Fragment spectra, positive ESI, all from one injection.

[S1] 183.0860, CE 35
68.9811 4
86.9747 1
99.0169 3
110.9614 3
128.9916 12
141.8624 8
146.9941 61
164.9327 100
Ion formula probably C6H15O6+. A better scan would help confirm this. Some main peaks are unassigned, so the spectrum may be mixed. The spectrum may be mixed. It comes off at 16.6 min.

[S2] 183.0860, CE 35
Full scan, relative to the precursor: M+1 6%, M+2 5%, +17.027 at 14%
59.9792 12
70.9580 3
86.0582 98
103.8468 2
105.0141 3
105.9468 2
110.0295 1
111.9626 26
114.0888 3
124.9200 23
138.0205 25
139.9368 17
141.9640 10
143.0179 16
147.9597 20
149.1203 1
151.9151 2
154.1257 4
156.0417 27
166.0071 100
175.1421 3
Ion formula probably C6H15O6+. A better scan would help confirm this. Some main peaks are unassigned, so the spectrum may be mixed. It comes off at 16.8 min.

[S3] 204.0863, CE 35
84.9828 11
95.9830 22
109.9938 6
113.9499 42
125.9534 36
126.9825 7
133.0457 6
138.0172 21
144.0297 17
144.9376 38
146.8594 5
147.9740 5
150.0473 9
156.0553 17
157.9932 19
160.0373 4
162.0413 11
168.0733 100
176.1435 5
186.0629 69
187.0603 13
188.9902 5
Losses from the precursor: NH3 to 187.0603. No formula scored well. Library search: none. It comes off at 16.9 min.

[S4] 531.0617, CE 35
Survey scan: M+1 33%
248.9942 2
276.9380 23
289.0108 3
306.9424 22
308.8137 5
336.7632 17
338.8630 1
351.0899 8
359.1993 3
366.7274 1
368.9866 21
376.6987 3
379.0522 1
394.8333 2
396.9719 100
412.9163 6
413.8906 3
Likely inorganic or metal-containing ion. Estimated probability 0.65. It comes off at 17.0 min.

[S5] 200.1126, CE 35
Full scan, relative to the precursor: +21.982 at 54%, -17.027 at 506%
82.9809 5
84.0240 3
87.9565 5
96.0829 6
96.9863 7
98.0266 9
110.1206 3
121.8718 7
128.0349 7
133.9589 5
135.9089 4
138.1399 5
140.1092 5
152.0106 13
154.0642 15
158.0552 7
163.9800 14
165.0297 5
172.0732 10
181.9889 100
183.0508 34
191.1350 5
Ion formula probably C6H18NO6+. This ion alone may not settle the call. Some main peaks are unassigned, so the spectrum may be mixed. It comes off at 17.1 min.

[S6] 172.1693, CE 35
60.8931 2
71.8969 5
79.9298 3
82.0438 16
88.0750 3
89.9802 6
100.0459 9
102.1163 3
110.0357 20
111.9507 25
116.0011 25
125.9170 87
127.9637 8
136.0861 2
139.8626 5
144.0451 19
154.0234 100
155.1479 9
Ion formula probably C10H22NO+. A better scan would help confirm this. Some main peaks are unassigned, so the spectrum may be mixed. It comes off at 17.1 min.

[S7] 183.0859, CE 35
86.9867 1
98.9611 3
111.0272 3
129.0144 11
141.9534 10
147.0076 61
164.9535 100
Ion formula probably C6H15O6+. A better scan would help confirm this. Some main peaks are unassigned, so the spectrum may be mixed. The spectrum may be mixed. It comes off at 17.1 min.

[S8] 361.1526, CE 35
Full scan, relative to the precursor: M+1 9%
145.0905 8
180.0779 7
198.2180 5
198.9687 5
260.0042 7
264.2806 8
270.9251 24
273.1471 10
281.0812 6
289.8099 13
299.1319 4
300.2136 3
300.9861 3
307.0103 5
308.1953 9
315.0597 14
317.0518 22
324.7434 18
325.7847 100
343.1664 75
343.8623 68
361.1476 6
Ion formula probably C12H26NO11+. The selected precursor is its M+1 isotope peak. It comes off at 17.2 min.

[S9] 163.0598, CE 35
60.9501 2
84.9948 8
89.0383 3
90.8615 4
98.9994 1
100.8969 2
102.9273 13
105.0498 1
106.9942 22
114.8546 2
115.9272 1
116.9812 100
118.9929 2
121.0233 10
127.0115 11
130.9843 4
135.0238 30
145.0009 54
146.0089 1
Ion formula probably C6H11O5+. This ion alone may not settle the call. Some main peaks are unassigned, so the spectrum may be mixed. The spectrum may be mixed. It comes off at 17.2 min.

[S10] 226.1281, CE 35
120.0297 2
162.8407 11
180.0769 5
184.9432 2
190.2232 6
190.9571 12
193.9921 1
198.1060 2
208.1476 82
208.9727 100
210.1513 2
Ion formula probably C8H20NO6+. This ion alone may not settle the call. Some main peaks are unassigned, so the spectrum may be mixed. It comes off at 17.2 min.

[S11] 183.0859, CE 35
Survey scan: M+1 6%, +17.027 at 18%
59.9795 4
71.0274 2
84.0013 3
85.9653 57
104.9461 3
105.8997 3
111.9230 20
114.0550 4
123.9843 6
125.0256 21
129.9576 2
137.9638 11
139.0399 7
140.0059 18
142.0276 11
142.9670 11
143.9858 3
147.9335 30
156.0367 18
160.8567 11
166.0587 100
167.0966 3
Ion formula probably C6H15O6+. A better scan would help confirm this. Some main peaks are unassigned, so the spectrum may be mixed. It comes off at 17.3 min.

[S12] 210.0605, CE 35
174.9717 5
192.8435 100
Composition C6H12NO7+; not identified further. A better scan would help confirm this. Some main peaks are unassigned, so the spectrum may be mixed. It comes off at 17.3 min.

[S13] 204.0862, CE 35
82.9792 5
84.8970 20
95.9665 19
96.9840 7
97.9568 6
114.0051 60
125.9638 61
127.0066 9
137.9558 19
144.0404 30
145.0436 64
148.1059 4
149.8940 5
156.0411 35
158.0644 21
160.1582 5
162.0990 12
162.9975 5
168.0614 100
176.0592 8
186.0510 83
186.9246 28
Composition C8H14NO5+; not identified further. A better scan would help confirm this. Some main peaks are unassigned, so the spectrum may be mixed. It comes off at 17.4 min.

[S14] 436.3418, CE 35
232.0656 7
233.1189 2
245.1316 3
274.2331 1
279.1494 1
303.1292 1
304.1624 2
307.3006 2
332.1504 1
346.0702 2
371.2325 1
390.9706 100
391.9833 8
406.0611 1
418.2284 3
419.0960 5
Ion formula probably C26H46NO4+. Some main peaks are unassigned, so the spectrum may be mixed. The spectrum may be mixed. It comes off at 17.5 min.

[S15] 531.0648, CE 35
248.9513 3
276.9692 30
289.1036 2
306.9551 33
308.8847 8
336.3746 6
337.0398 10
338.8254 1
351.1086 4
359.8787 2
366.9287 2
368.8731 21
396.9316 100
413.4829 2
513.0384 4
Likely inorganic or metal-containing ion. Estimated probability 0.65. It comes off at 17.6 min.

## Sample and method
Listed for the study as a whole: Petroselinum crispum, blank sample
Mass spectrometer: LTQ-FT (Thermo Fisher Scientific)
Sample metadata: treatment: greenhouse grown, 34S labeled; tissue: shoot; organism: Petroselinum crispum; cultivar: Paramount
Dataset: LC-MS analysis of parsley
